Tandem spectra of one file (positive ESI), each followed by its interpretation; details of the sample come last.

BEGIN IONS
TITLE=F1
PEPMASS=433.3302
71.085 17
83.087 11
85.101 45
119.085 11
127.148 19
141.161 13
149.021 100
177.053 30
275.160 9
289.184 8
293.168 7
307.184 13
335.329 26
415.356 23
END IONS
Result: C27H45O4+; most likely C27H44O4 as [M+H]+. No structure assigned. Some main peaks are unassigned, so the spectrum may be mixed. It comes off at 959 s.

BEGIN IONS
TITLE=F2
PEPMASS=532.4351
105.032 46 C7H5O+
123.043 5 C7H7O2+
123.116 3
137.130 3
141.127 5 C9H17O+
357.348 6 C26H45+
375.358 10 C26H47O+
393.368 85
394.372 18
497.400 4
515.405 100 C33H55O4+ (NH3 lost)
515.486 3
516.405 20
532.431 7 C33H58NO4+ precursor
END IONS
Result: Tentative composition C33H58NO4+. This scan alone may not settle the call. Confidence 0.61. It comes off at 962 s.

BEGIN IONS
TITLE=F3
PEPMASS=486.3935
111.081 5
151.148 2
167.104 7
311.270 2
379.296 2
419.326 8
437.339 100 C30H45O2+ (CH7NO lost)
438.342 17
451.367 2
455.348 31 C30H47O3+ (CH5N lost)
456.351 5
469.364 79 C31H49O3+ (NH3 lost)
470.368 14
486.393 4 C31H52NO3+ precursor
END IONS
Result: Tentative composition C31H52NO3+. This ion alone may not settle the call. Confidence 0.64. It comes off at 963 s.

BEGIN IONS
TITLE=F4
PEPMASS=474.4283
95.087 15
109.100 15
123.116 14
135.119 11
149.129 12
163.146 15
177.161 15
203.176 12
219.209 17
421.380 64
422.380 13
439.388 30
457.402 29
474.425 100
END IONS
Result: Losses from the precursor: NH3 to 457.402. Low-mass fragments fit 123.116 C9H15+, 109.100 C8H13+. No formula scored well. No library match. It comes off at 963 s.

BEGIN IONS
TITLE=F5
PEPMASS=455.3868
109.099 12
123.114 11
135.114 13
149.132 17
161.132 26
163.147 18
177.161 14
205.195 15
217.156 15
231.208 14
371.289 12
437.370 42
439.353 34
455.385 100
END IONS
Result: Composition C31H51O2+; not identified further. This scan alone may not settle the call. It comes off at 965 s.

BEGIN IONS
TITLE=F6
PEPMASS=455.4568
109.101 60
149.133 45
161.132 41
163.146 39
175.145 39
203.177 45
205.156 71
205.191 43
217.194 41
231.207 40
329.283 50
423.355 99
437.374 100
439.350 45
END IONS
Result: Low-mass fragments fit 109.101 C8H13+. No formula scored well. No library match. It comes off at 968 s.

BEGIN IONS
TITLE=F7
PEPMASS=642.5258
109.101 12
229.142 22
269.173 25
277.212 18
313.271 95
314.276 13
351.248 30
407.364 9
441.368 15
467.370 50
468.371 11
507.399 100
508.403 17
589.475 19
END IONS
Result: Low-mass fragments fit 109.101 C8H13+. No formula scored well. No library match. It comes off at 970 s.

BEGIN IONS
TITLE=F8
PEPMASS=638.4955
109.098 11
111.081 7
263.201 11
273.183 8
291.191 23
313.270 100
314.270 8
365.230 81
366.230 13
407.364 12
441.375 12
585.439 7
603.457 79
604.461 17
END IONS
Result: Losses from the precursor: H2O + NH3 to 603.457. Low-mass fragments fit 111.081 C7H11O+. No formula scored well. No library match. It comes off at 970 s.

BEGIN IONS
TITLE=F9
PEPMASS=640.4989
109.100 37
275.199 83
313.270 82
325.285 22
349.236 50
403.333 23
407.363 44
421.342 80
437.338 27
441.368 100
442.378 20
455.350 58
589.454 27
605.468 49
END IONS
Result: Low-mass fragments fit 109.100 C8H13+. No formula scored well. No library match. It comes off at 971 s.

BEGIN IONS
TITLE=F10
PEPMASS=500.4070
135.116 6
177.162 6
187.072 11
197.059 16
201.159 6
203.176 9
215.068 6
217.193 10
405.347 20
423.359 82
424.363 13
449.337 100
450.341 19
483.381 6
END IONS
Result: C32H54NO3+; most likely C32H50O3 as [M+NH4]+. No structure assigned. Some main peaks are unassigned, so the spectrum may be mixed. It comes off at 971 s.

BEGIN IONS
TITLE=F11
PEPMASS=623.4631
139.111 20 C9H15O+
151.110 9
183.100 100 C10H15O3+
184.103 6
189.162 7 C14H21+
191.178 6 C14H23+
203.178 6 C15H23+
273.220 5 C19H29O+
343.190 5 C21H27O4+
441.370 6 C30H49O2+
455.345 6
587.406 25
588.407 26
589.457 7
END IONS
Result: Tentative composition C40H63O5+. This scan alone may not settle the call. Confidence 0.59. It comes off at 972 s.
Candidates for C40H62O5 [M+H]+, with the chance of each: C=CCOC(=O)CC(C)(C)CC(=O)OC1CCC2(C)C(CCC3(C)C2CCC2C4C(C(=C)C)CCC4(C=O)CCC23C)C1(C)C, p=21%; other, p=79%

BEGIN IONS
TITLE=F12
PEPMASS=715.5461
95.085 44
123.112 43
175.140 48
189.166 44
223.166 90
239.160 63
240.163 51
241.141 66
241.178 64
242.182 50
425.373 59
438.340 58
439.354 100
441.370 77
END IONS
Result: Composition C39H75N2O9+; not identified further. This ion alone may not settle the call. It comes off at 977 s.

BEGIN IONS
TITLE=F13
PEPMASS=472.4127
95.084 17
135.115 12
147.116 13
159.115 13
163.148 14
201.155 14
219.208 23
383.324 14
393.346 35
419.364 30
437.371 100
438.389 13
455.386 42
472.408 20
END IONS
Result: Composition C31H54NO2+; not identified further. It comes off at 981 s.

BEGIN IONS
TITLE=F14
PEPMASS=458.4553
81.069 50 C6H9+
83.085 40 C6H11+
95.084 53 C7H11+
97.100 80 C7H13+
109.100 71 C8H13+
111.117 53 C8H15+
123.116 40 C9H15+
125.132 30 C9H17+
137.131 54 C10H17+
151.147 30 C11H19+
389.410 43
407.421 46
423.409 36
441.370 100
END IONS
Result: C28H60NO3+; most likely C28H56O3 as [M+NH4]+. No structure assigned. Confidence 0.72. It comes off at 982 s.

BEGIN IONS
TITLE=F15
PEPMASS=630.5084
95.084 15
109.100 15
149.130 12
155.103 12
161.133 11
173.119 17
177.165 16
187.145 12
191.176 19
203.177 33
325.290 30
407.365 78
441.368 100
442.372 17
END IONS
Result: Low-mass fragments fit 109.100 C8H13+. No formula scored well. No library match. It comes off at 982 s.

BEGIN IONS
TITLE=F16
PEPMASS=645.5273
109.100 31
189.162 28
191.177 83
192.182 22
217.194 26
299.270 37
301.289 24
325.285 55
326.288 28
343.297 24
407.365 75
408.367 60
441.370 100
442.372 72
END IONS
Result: C40H70NO5+; most likely C40H66O5 as [M+NH4]+. No structure assigned. What was isolated is the M+1 isotope of that ion. Confidence 0.87. It comes off at 985 s.

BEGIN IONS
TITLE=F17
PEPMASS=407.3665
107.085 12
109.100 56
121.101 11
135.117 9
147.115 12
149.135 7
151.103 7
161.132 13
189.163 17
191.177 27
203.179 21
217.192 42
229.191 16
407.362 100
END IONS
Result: Low-mass fragments fit 135.117 C10H15+, 109.100 C8H13+, 107.085 C8H11+. No formula scored well. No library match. It comes off at 987 s.

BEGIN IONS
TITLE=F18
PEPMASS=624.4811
109.099 6
137.059 24 C8H9O2+
139.109 7
183.101 31 C10H15O3+
249.183 15 C16H25O2+
277.176 87
278.181 9
313.271 62 C19H37O3+
351.213 40 C20H31O5+
421.339 12
439.353 7
455.345 6
589.444 100 C36H61O6+ (H2O + NH3 lost)
590.445 18
END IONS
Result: Tentative composition C36H66NO7+. This ion alone may not settle the call. Confidence 0.50. It comes off at 987 s.

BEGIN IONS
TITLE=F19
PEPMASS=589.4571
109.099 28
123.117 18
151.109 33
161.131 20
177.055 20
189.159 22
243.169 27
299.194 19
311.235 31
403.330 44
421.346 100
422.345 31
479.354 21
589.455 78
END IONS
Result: No formula scored well. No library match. It comes off at 989 s.

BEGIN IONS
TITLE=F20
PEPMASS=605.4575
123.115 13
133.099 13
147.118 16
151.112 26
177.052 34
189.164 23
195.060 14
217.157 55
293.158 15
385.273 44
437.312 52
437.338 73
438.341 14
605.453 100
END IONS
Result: Tentative composition C40H61O4+. It comes off at 990 s.

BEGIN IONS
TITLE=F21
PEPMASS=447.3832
149.021 10
177.054 100
191.141 13 C13H19O+
195.137 13 C12H19O2+
305.245 9 C20H33O2+
383.365 10 C28H47+ (CH2O2 + H2O lost)
393.350 7 C29H45+ (3 H2O lost)
401.376 24 C28H49O+ (CH2O2 lost)
411.357 11
412.362 7
419.384 9 C28H51O2+ (CO lost)
429.371 86 C29H49O2+ (H2O lost)
430.375 20
447.382 99 C29H51O3+ precursor
END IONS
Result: Composition C29H51O3+; not identified further. Confidence 1.00. It comes off at 991 s.

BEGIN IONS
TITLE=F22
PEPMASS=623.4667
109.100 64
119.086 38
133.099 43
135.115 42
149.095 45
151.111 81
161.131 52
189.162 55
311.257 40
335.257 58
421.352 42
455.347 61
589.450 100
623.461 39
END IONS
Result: Tentative composition C40H63O5+. This scan alone may not settle the call. It comes off at 994 s.

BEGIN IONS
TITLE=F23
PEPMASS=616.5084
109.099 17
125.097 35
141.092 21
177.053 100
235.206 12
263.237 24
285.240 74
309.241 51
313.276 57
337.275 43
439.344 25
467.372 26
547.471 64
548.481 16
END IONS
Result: No formula scored well. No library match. It comes off at 994 s.

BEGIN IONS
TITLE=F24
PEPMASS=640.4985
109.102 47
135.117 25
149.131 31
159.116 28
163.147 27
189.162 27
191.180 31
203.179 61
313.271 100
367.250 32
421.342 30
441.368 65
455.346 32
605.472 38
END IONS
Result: Low-mass fragments fit 163.147 C12H19+, 159.116 C12H15+, 109.102 C8H13+. No formula scored well. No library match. It comes off at 996 s.

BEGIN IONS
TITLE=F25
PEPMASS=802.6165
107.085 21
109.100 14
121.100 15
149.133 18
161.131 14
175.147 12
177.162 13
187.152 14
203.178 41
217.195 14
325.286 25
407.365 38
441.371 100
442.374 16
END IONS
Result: Low-mass fragments fit 109.100 C8H13+, 107.085 C8H11+. No formula scored well. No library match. It comes off at 997 s.

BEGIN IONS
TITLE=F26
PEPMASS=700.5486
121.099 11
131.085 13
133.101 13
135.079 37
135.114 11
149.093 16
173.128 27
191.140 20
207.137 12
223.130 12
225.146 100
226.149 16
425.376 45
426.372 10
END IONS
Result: Low-mass fragments fit 131.085 C10H11+. No formula scored well. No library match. It comes off at 998 s.

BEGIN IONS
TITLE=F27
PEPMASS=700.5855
95.085 6 C7H11+
109.101 5 C8H13+
123.116 5 C9H15+
137.132 9 C10H17+
179.179 5 C13H23+
189.163 4
191.178 7 C14H23+
205.193 5 C15H25+
217.194 4 C16H25+
219.174 5 C15H23O+
225.145 6
407.366 14 C30H47+
425.376 100 C30H49O+
426.380 17
END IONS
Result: C44H78NO5+; most likely C44H74O5 as [M+NH4]+. No structure assigned. Confidence 0.83. It comes off at 1002 s.

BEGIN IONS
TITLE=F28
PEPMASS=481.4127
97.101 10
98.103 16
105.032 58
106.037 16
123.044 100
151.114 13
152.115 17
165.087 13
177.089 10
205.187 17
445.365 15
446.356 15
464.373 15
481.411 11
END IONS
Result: Low-mass fragments fit 123.044 C7H7O2+, 97.101 C7H13+. No formula scored well. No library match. It comes off at 1004 s.

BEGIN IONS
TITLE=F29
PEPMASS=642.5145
107.083 28
109.100 25 C8H13+
133.099 21
149.097 50
167.105 100 C10H15O2+
261.223 19
313.273 84 C19H37O3+
335.255 27 C21H35O3+
407.364 32
441.369 50
442.374 22
507.405 37
573.500 21
591.490 22
END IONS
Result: Tentative composition C33H72NO10+. This spectrum alone may not be enough to confirm it. Confidence 0.55. It comes off at 1005 s.

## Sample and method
Species: Euphorbia myrsinites
MS platform: Maxis II q-TOF
Preparation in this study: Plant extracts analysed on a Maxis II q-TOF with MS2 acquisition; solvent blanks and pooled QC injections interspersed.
Project: Various plant parts
